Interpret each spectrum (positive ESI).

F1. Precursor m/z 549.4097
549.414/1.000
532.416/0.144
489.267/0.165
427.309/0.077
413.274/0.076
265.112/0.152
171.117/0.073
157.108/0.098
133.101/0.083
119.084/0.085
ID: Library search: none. No formula scored well. Small ions: 171.117 C13H15+, 133.101 C10H13+. Eluted at 4.5 min.

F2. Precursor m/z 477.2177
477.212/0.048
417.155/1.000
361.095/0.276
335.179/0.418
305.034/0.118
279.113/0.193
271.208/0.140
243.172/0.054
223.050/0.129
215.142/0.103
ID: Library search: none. Ranked ion formulas (unconfirmed): C20H40NaO7P2+, score 0.09. Eluted at 4.6 min.

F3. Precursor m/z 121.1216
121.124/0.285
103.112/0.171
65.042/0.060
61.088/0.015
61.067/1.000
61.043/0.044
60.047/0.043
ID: Possibly a dimer of the ion at 61.067. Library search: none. No formula scored well. Precursor loses H2O to 103.112. Small ions: 103.112 C6H15O+. Eluted at 4.6 min.

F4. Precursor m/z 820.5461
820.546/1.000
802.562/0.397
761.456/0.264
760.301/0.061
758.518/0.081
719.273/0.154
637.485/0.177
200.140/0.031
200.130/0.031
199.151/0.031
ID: Tentative composition C44H80NNaO9P+. A better scan would help confirm this. Eluted at 4.7 min.

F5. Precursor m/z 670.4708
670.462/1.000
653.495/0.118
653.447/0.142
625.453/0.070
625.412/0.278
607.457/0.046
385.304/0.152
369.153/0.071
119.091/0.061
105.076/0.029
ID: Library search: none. No formula scored well. Precursor loses NH3 to 653.447, CH3NO to 625.453, C2H7N to 625.412. Eluted at 5.0 min.

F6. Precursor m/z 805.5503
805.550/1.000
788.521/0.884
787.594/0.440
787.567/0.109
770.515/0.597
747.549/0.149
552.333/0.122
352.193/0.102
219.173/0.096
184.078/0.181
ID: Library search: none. No formula scored well. Precursor loses NH3 to 788.521, H2O + NH3 to 770.515. Eluted at 5.0 min.

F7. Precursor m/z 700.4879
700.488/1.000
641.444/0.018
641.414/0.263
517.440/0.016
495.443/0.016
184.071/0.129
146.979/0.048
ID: Tentatively the lipid PC 28:0 (C36H72NO8P, [M+Na]+). (p = 0.51). Eluted at 5.2 min.

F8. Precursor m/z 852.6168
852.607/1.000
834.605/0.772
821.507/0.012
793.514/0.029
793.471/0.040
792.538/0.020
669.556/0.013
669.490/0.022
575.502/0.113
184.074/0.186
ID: Tentatively the lipid PC 40:5;O (C48H86NO9P, [M+H]+). A better scan would help confirm this. (p = 0.64). Eluted at 5.3 min.

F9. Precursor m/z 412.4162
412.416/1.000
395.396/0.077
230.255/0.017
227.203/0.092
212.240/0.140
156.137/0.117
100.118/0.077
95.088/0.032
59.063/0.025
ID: The ion is C26H54NO2+. A better scan would help confirm this. Eluted at 5.6 min.

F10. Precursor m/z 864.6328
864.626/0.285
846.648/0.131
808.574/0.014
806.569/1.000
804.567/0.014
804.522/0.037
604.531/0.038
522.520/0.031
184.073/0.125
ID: Tentatively the lipid Hex2Cer 34:1;O2 (C46H87NO13, [M+H]+). What was isolated is the M+2 isotope of that ion. (p = 0.51). Eluted at 5.9 min.

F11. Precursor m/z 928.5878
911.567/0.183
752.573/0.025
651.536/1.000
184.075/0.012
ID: Tentatively the lipid PI 40:6 (C49H83O13P, [M+NH4]+). (p = 0.58). Eluted at 6.0 min.

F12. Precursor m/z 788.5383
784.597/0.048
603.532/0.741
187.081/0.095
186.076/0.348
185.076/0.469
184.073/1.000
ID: Likely the lipid PS 36:2 (C42H78NO10P, [M+H]+). (p = 0.90). Eluted at 6.3 min.

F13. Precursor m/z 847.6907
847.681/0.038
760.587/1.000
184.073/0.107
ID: Likely the lipid PC 39:1 (C47H92NO8P, [M+NH4]+). A better scan would help confirm this. (p = 0.80). Eluted at 6.6 min.

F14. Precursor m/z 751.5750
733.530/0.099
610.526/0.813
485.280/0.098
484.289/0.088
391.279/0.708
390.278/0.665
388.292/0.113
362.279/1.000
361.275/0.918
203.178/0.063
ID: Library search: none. Ranked ion formulas (unconfirmed): C43H80N2O6P+, score 0.12. Eluted at 6.7 min.

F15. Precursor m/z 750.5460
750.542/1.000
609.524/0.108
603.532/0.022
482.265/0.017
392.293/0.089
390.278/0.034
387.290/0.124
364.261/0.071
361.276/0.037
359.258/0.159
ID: Ion C43H77NO7P+, likely [M+H]+ of C43H76NO7P; structure open. (p = 0.90). Eluted at 6.9 min.

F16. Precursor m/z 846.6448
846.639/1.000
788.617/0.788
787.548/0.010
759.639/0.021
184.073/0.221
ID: Tentative composition C50H89NO7P+. A better scan would help confirm this. Eluted at 7.1 min.

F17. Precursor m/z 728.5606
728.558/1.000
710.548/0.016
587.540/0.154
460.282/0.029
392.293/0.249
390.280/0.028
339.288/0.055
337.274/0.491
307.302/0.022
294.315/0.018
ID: Tentatively the lipid PE O-36:3 (C41H78NO7P, [M+H]+). (p = 0.52). Eluted at 7.2 min.

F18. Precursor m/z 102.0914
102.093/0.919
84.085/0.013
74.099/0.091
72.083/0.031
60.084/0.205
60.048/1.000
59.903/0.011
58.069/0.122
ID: Tentative composition C5H12NO+. Eluted at 7.8 min.

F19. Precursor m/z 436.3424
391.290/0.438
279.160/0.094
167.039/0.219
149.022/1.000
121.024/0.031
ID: Tentative composition C26H46NO4+. The call may need more than this one scan. Eluted at 8.0 min.

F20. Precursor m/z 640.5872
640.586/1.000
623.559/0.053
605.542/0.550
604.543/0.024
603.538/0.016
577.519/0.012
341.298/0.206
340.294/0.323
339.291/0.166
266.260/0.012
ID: The ion is C39H78NO5+. A better scan would help confirm this. Eluted at 8.0 min.

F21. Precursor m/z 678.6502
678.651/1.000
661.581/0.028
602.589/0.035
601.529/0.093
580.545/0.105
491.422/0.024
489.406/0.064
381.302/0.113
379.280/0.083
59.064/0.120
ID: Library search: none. No formula scored well. Eluted at 8.0 min.

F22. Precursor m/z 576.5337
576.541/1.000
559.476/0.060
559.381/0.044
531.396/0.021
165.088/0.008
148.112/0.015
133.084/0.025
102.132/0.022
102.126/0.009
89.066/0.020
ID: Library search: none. No formula scored well. Small ions: 148.112 C10H14N+. Eluted at 8.2 min.

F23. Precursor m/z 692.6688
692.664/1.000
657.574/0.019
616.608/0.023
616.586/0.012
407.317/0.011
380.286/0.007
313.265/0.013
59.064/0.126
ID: Likely inorganic or metal-containing ion. A better scan would help confirm this. (p = 0.52). Eluted at 8.3 min.

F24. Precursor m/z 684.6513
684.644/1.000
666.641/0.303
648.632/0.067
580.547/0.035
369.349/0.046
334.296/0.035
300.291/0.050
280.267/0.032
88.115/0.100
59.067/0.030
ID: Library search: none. No formula scored well. Precursor loses H2O to 666.641, 2 H2O to 648.632. Eluted at 8.4 min.

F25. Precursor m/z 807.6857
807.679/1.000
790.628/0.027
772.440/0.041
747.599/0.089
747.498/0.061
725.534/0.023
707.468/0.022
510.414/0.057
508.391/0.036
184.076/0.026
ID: Tentative composition C49H92NO7+. What was isolated is the M+1 isotope of that ion. Eluted at 8.5 min.

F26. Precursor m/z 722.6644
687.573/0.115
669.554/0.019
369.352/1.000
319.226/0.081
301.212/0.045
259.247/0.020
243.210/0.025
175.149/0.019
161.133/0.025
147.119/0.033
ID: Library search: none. Ranked ion formulas (unconfirmed): C45H88NO5+, score 0.64. Top candidate: [M+NH4]+ of C45H84O5. Eluted at 8.5 min.

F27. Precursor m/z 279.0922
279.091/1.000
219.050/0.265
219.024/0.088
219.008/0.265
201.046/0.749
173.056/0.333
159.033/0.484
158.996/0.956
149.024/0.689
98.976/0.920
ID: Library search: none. No formula scored well. Precursor loses C6H6 to 201.046. Small ions: 173.056 C6H9N2O4+. Eluted at 8.7 min.

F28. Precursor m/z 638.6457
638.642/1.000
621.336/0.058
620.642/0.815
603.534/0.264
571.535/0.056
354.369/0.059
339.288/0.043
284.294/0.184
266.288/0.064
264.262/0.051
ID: The ion is C41H84NO3+. A better scan would help confirm this. Eluted at 8.9 min.

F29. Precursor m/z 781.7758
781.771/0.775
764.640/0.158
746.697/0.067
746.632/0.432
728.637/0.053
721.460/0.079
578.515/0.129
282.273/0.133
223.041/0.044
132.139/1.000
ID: Tentatively the lipid Cer 49:1;O3 (C49H97NO4, [M+NH4]+). (p = 0.56). Eluted at 8.9 min.

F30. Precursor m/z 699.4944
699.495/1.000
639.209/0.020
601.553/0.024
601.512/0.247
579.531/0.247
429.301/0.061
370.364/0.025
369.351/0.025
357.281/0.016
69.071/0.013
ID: Likely the lipid PA 34:0 (C37H73O8P, [M+Na]+). A better scan would help confirm this. (p = 0.77). Eluted at 8.9 min.

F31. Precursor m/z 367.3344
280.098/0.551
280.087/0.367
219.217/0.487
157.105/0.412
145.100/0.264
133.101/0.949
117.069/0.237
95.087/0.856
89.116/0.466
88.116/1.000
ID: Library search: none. No formula scored well. Small ions: 133.101 C10H13+, 95.087 C7H11+. Eluted at 9.0 min.

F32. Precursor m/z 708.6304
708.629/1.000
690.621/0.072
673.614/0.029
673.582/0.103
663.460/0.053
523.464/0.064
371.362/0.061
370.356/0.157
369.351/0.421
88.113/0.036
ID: Ion C47H82NO3+, likely [M+NH4]+ of C47H78O3; structure open. Class: Steroids and steroid derivatives. (p = 0.75). Eluted at 9.1 min.

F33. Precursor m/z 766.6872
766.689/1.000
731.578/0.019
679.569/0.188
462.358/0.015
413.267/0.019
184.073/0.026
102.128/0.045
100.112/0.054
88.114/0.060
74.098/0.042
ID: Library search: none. No formula scored well. Small ions: 102.128 C6H16N+, 100.112 C6H14N+, 74.098 C4H12N+. Eluted at 9.1 min.

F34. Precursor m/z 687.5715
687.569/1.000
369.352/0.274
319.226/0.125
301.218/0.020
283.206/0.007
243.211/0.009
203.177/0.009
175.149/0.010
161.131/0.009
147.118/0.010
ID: Tentative composition C47H75O3+. Another ion of the same compound would help confirm this. (p = 0.77). Eluted at 9.3 min.

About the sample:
Run type: pooled QC
Method: positive ion mode
Study: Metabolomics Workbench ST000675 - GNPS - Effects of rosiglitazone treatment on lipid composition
